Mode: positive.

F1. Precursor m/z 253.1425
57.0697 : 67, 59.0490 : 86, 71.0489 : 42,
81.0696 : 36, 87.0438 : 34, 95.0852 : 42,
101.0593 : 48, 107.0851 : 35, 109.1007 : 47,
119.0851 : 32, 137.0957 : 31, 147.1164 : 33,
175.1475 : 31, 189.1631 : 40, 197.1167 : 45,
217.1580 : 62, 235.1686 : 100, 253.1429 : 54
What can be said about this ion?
C14H21O4+; most likely C14H20O4 as [M+H]+. No structure assigned. Elutes at 0.7 min.
Peak formulas, by exact mass: m/z 253.1429 C14H21O4+ (precursor) | m/z 197.1167 C11H17O3+ loss of C3H4O | m/z 175.1475 C13H19+ loss of CH2O4 | m/z 147.1164 C11H15+ | m/z 137.0957 C9H13O+ | m/z 119.0851 C9H11+ | m/z 109.1007 C8H13+ | m/z 107.0851 C8H11+ | m/z 101.0593 C5H9O2+ | m/z 95.0852 C7H11+ | m/z 87.0438 C4H7O2+ | m/z 81.0696 C6H9+ | m/z 71.0489 C4H7O+ | m/z 59.0490 C3H7O+ | m/z 57.0697 C4H9+

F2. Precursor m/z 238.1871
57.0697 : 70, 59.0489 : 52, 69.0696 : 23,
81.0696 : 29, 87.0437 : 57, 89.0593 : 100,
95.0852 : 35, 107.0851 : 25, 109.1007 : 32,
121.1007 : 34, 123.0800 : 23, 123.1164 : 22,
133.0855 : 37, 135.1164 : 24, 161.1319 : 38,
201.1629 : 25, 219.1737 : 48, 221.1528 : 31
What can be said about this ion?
C15H25O2+; most likely C15H24O2 as [M+H]+. No structure assigned. What was isolated is the M+1 isotope of that ion. Elutes at 0.8 min.

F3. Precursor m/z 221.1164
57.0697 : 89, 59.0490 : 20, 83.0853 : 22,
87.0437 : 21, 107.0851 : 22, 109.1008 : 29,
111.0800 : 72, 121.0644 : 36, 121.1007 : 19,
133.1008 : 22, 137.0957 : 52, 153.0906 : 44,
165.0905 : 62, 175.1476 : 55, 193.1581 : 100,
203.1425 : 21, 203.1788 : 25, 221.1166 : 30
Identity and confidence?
C13H17O3+; most likely C13H16O3 as [M+H]+. No structure assigned. Elutes at 0.7 min.
Peak formulas, by exact mass: m/z 221.1166 C13H17O3+ (precursor) | m/z 165.0905 C10H13O2+ loss of C3H4O | m/z 153.0906 C9H13O2+ loss of C4H4O | m/z 137.0957 C9H13O+ loss of C4H4O2 | m/z 133.1008 C10H13+ loss of C3H4O3 | m/z 121.1007 C9H13+ | m/z 121.0644 C8H9O+ | m/z 111.0800 C7H11O+ | m/z 109.1008 C8H13+ | m/z 107.0851 C8H11+ | m/z 87.0437 C4H7O2+ | m/z 83.0853 C6H11+ | m/z 59.0490 C3H7O+ | m/z 57.0697 C4H9+

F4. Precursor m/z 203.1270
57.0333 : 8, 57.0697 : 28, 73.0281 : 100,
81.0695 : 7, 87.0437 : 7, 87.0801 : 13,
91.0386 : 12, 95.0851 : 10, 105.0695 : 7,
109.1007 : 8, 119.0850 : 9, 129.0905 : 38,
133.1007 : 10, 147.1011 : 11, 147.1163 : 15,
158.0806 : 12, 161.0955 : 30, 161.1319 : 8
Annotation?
C10H19O4+; most likely C10H18O4 as [M+H]+. No structure assigned. Elutes at 0.9 min.
Peak formulas, by exact mass: m/z 147.1011 C7H15O3+ loss of C3H4O | m/z 129.0905 C7H13O2+ loss of C3H6O2 | m/z 119.0850 C9H11+ loss of CH8O4 | m/z 109.1007 C8H13+ loss of C2H6O4 | m/z 105.0695 C8H9+ loss of C2H10O4 | m/z 95.0851 C7H11+ | m/z 91.0386 C3H7O3+ | m/z 87.0801 C5H11O+ | m/z 87.0437 C4H7O2+ | m/z 81.0695 C6H9+ | m/z 73.0281 C3H5O2+ | m/z 57.0697 C4H9+ | m/z 57.0333 C3H5O+

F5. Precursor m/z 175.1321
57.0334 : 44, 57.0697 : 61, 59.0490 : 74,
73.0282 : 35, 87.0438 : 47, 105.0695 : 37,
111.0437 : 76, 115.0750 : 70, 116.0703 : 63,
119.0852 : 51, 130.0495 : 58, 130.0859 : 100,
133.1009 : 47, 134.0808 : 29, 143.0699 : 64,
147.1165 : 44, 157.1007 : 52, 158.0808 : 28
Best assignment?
C9H19O3+; most likely C9H18O3 as [M+H]+. No structure assigned. Elutes at 0.8 min.

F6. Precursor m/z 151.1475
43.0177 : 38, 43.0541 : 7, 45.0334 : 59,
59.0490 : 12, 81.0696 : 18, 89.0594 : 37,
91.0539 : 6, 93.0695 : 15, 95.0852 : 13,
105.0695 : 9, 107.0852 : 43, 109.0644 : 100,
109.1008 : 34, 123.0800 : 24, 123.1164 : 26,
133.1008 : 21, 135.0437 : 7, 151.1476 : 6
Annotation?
Tentative composition C11H19+. Much of the strong signal is not assigned to this ion. Elutes at 1.0 min.

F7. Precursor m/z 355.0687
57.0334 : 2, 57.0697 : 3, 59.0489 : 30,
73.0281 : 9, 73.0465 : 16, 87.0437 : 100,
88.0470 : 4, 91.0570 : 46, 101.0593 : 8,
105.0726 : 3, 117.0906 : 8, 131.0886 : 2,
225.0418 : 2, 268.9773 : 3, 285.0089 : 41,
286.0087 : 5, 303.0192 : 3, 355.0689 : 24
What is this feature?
Low-mass fragments fit 117.0906 C6H13O2+, 101.0593 C5H9O2+, 87.0437 C4H7O2+, 73.0281 C3H5O2+, 59.0489 C3H7O+. Elutes at 1.0 min.

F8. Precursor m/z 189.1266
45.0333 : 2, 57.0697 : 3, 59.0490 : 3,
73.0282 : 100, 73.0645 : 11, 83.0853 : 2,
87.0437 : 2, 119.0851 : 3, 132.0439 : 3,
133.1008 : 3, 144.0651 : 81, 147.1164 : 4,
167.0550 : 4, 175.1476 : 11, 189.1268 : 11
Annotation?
Tentative composition C13H17O+. The call may need more than this one scan. Much of the strong signal is not assigned to this ion. Elutes at 0.8 min.

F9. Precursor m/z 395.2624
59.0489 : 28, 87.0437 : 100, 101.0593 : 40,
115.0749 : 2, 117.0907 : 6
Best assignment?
C19H39O8+; most likely C19H38O8 as [M+H]+. No structure assigned. Elutes at 1.0 min.
Peak formulas, by exact mass: m/z 117.0907 C6H13O2+ | m/z 101.0593 C5H9O2+ | m/z 87.0437 C4H7O2+ | m/z 59.0489 C3H7O+

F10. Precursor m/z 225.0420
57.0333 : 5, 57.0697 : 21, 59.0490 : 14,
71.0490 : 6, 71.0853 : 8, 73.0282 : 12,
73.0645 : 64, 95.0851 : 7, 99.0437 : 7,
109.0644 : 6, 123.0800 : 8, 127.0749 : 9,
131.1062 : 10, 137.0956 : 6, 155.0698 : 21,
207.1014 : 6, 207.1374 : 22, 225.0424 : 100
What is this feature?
Low-mass fragments fit 127.0749 C7H11O2+, 109.0644 C7H9O+, 99.0437 C5H7O2+, 73.0645 C4H9O+, 73.0282 C3H5O2+, 71.0853 C5H11+, 71.0490 C4H7O+, 59.0490 C3H7O+, 57.0697 C4H9+, 57.0333 C3H5O+. Elutes at 0.6 min.

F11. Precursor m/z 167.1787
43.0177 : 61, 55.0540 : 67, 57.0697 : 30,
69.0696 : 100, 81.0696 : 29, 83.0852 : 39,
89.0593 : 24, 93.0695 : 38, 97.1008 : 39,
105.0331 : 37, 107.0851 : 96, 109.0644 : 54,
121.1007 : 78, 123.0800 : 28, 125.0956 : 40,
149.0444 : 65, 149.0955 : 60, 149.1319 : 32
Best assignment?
Composition C12H23+; not identified further. Elutes at 0.8 min.

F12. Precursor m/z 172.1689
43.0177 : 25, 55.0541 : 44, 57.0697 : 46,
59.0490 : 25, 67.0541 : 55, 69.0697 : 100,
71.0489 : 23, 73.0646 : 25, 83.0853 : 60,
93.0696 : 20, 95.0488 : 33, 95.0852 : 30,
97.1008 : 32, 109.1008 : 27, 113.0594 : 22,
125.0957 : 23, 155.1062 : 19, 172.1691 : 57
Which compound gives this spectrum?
C10H22NO+; most likely C10H18O as [M+NH4]+. No structure assigned. Elutes at 1.0 min.
Peak formulas, by exact mass: m/z 172.1691 C10H22NO+ (precursor) | m/z 109.1008 C8H13+ loss of C2H9NO | m/z 97.1008 C7H13+ loss of C3H9NO | m/z 95.0852 C7H11+ loss of C3H11NO | m/z 93.0696 C7H9+ loss of C3H13NO | m/z 83.0853 C6H11+ loss of C4H11NO | m/z 73.0646 C4H9O+ loss of C6H13N | m/z 71.0489 C4H7O+ | m/z 69.0697 C5H9+ | m/z 67.0541 C5H7+ | m/z 59.0490 C3H7O+ | m/z 57.0697 C4H9+ | m/z 55.0541 C4H7+ | m/z 43.0177 C2H3O+

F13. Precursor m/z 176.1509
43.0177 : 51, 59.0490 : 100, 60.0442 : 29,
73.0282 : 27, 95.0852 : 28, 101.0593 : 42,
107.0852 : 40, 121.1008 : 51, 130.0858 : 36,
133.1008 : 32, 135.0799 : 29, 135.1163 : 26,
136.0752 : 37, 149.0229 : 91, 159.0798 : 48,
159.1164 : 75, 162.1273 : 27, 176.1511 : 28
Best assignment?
No annotation. Elutes at 0.7 min.

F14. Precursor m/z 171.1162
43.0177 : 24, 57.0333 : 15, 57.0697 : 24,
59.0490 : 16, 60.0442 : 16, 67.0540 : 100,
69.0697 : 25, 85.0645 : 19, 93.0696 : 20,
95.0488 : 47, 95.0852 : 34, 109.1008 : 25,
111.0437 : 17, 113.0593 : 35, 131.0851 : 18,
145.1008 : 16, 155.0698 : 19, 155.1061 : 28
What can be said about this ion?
Tentative composition C13H15+. The call may need more than this one scan. Much of the strong signal is not assigned to this ion. Elutes at 0.9 min.

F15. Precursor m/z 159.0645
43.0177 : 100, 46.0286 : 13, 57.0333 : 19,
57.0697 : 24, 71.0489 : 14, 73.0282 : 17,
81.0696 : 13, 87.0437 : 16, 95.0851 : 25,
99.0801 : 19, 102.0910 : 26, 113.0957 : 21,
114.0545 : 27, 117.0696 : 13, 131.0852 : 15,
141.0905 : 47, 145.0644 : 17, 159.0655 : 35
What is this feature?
C7H11O4+; most likely C7H10O4 as [M+H]+. No structure assigned. Elutes at 0.7 min.
Peak formulas, by exact mass: m/z 159.0655 C7H11O4+ (precursor) | m/z 87.0437 C4H7O2+ loss of C3H4O2 | m/z 81.0696 C6H9+ loss of CH2O4 | m/z 73.0282 C3H5O2+ loss of C4H6O2 | m/z 71.0489 C4H7O+ loss of C3H4O3 | m/z 57.0697 C4H9+ | m/z 57.0333 C3H5O+ | m/z 43.0177 C2H3O+

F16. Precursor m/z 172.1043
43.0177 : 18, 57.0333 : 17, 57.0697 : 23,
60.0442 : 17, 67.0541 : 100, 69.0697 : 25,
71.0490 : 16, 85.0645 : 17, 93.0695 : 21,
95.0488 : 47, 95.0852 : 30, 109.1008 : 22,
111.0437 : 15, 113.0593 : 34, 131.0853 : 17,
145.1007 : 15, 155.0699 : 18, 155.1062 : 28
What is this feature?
C9H15O3+; most likely C9H14O3 as [M+H]+. No structure assigned. What was isolated is the M+1 isotope of that ion. Elutes at 0.8 min.

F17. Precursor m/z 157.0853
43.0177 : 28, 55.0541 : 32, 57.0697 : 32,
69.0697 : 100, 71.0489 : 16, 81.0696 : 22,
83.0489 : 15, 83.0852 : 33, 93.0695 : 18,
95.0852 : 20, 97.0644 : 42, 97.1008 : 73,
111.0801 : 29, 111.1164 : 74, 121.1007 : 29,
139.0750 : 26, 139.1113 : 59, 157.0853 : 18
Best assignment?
C8H13O3+; most likely C8H12O3 as [M+H]+. No structure assigned. Elutes at 0.7 min.
Peak formulas, by exact mass: m/z 157.0853 C8H13O3+ (precursor) | m/z 139.0750 C8H11O2+ loss of H2O | m/z 111.0801 C7H11O+ loss of CH2O2 | m/z 97.0644 C6H9O+ loss of C2H4O2 | m/z 95.0852 C7H11+ loss of CH2O3 | m/z 93.0695 C7H9+ loss of CH2O2 + H2O | m/z 83.0852 C6H11+ loss of C2H2O3 | m/z 83.0489 C5H7O+ loss of C3H6O2 | m/z 81.0696 C6H9+ loss of C2H4O3 | m/z 71.0489 C4H7O+ loss of C4H6O2 | m/z 69.0697 C5H9+ loss of C3H4O3 | m/z 57.0697 C4H9+ | m/z 55.0541 C4H7+ | m/z 43.0177 C2H3O+

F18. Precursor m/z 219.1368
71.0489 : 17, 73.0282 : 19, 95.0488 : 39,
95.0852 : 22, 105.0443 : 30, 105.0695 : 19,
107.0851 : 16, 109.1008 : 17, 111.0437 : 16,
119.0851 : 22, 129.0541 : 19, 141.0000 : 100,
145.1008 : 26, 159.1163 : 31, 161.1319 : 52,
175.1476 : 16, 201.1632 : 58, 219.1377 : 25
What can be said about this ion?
C14H19O2+; most likely C14H18O2 as [M+H]+. No structure assigned. Elutes at 0.9 min.
Peak formulas, by exact mass: m/z 219.1377 C14H19O2+ (precursor) | m/z 175.1476 C13H19+ loss of CO2 | m/z 161.1319 C12H17+ loss of C2H2O2 | m/z 159.1163 C12H15+ loss of C2H4O2 | m/z 145.1008 C11H13+ loss of C3H6O2 | m/z 119.0851 C9H11+ | m/z 111.0437 C6H7O2+ | m/z 109.1008 C8H13+ | m/z 107.0851 C8H11+ | m/z 105.0695 C8H9+ | m/z 95.0852 C7H11+ | m/z 95.0488 C6H7O+ | m/z 73.0282 C3H5O2+ | m/z 71.0489 C4H7O+

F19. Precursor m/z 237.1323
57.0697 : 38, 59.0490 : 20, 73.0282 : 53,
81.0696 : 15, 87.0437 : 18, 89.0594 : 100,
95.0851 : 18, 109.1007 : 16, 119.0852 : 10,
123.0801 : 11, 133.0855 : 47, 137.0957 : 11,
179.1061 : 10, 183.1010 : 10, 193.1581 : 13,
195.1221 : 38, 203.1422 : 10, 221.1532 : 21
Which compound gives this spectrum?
C10H21O6+; most likely C10H20O6 as [M+H]+. No structure assigned. Elutes at 0.9 min.
Peak formulas, by exact mass: m/z 195.1221 C8H19O5+ loss of C2H2O | m/z 183.1010 C10H15O3+ loss of 3 H2O | m/z 137.0957 C9H13O+ | m/z 133.0855 C6H13O3+ | m/z 123.0801 C8H11O+ | m/z 119.0852 C9H11+ | m/z 109.1007 C8H13+ | m/z 95.0851 C7H11+ | m/z 89.0594 C4H9O2+ | m/z 87.0437 C4H7O2+ | m/z 81.0696 C6H9+ | m/z 73.0282 C3H5O2+ | m/z 59.0490 C3H7O+ | m/z 57.0697 C4H9+

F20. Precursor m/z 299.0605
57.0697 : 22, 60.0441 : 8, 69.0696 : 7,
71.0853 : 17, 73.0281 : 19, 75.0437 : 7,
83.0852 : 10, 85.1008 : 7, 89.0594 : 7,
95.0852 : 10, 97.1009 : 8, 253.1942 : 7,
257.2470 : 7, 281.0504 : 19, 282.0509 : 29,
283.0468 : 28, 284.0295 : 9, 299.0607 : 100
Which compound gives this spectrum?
Neutral losses: H2O to 281.0504. Low-mass fragments fit 97.1009 C7H13+, 95.0852 C7H11+, 89.0594 C4H9O2+, 85.1008 C6H13+, 83.0852 C6H11+, 75.0437 C3H7O2+, 73.0281 C3H5O2+, 71.0853 C5H11+, 69.0696 C5H9+, 60.0441 C2H6NO+, 57.0697 C4H9+. Possible markers: 89.0594 (polyethylene glycol unit). Elutes at 0.8 min.

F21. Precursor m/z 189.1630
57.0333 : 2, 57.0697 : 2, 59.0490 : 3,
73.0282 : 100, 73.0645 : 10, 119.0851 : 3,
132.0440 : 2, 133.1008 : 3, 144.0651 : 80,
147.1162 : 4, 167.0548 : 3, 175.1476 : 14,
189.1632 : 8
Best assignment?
Tentative composition C14H21+. The call may need more than this one scan. Much of the strong signal is not assigned to this ion. Elutes at 0.8 min.

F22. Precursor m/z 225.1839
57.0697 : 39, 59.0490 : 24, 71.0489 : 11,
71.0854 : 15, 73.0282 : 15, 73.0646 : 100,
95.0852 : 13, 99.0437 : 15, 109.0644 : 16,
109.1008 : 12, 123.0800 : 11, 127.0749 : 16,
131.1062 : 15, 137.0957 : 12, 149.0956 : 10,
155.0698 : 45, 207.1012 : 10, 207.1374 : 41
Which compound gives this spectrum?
C14H25O2+; most likely C14H24O2 as [M+H]+. No structure assigned. Elutes at 1.0 min.
Peak formulas, by exact mass: m/z 137.0957 C9H13O+ loss of C5H12O | m/z 131.1062 C7H15O2+ loss of C7H10 | m/z 127.0749 C7H11O2+ loss of C7H14 | m/z 123.0800 C8H11O+ | m/z 109.1008 C8H13+ | m/z 109.0644 C7H9O+ | m/z 99.0437 C5H7O2+ | m/z 95.0852 C7H11+ | m/z 73.0646 C4H9O+ | m/z 73.0282 C3H5O2+ | m/z 71.0854 C5H11+ | m/z 71.0489 C4H7O+ | m/z 59.0490 C3H7O+ | m/z 57.0697 C4H9+

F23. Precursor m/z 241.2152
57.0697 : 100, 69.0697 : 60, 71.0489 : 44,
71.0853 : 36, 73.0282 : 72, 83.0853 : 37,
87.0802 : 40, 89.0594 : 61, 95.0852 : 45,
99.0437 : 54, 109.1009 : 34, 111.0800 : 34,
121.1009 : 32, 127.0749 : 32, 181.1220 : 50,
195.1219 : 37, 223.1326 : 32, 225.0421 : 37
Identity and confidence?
Tentatively the lipid FA 15:1 (C15H28O2, [M+H]+). Elutes at 0.9 min.
Peak formulas, by exact mass: m/z 127.0749 C7H11O2+ | m/z 121.1009 C9H13+ | m/z 111.0800 C7H11O+ | m/z 109.1009 C8H13+ | m/z 99.0437 C5H7O2+ | m/z 95.0852 C7H11+ | m/z 87.0802 C5H11O+ | m/z 83.0853 C6H11+ | m/z 73.0282 C3H5O2+ | m/z 71.0853 C5H11+ | m/z 71.0489 C4H7O+ | m/z 69.0697 C5H9+ | m/z 57.0697 C4H9+

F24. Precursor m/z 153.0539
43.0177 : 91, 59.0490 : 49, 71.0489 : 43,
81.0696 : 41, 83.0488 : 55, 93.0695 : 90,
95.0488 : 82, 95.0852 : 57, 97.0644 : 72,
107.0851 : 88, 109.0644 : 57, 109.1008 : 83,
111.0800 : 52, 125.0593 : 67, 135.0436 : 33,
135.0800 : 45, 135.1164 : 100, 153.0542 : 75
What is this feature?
C8H9O3+; most likely C8H8O3 as [M+H]+. No structure assigned. Elutes at 0.8 min.
Peak formulas, by exact mass: m/z 153.0542 C8H9O3+ (precursor) | m/z 135.0436 C8H7O2+ loss of H2O | m/z 125.0593 C7H9O2+ loss of CO | m/z 109.0644 C7H9O+ loss of CO2 | m/z 97.0644 C6H9O+ loss of C2O2 | m/z 95.0488 C6H7O+ loss of C2H2O2 | m/z 83.0488 C5H7O+ loss of C3H2O2 | m/z 81.0696 C6H9+ loss of C2O3 | m/z 71.0489 C4H7O+ loss of C4H2O2 | m/z 43.0177 C2H3O+

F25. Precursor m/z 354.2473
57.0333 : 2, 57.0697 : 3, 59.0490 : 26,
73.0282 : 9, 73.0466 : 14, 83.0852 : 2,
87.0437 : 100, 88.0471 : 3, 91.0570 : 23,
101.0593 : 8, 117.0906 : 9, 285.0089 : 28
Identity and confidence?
Tentative composition C16H36NO7+. Elutes at 0.7 min.
Peak formulas, by exact mass: m/z 117.0906 C6H13O2+ | m/z 101.0593 C5H9O2+ | m/z 87.0437 C4H7O2+ | m/z 73.0282 C3H5O2+ | m/z 59.0490 C3H7O+

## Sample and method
Species: Archangium primigenium
Acquired on: Orbitrap Fusion
Sample metadata: method: Orbitrap Fusion
Dataset: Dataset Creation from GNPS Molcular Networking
Tags: Archangium
